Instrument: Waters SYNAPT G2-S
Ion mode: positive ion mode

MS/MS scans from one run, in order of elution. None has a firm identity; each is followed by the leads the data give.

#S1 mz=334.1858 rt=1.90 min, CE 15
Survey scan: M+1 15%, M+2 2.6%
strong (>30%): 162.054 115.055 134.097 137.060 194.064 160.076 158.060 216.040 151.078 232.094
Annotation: Ion formula probably C15H28NO7+. This ion alone may not settle the call.

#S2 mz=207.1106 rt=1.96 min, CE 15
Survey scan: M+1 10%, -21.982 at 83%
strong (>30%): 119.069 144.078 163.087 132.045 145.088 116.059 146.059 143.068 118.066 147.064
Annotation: Ion formula probably C9H16N2NaO2+. This ion alone may not settle the call.

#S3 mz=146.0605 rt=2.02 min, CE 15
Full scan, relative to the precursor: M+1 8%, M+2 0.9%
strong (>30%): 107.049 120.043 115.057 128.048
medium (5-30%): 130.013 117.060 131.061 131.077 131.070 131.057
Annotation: Ion formula probably C9H8NO+. Much of the strong signal is not assigned to this ion.
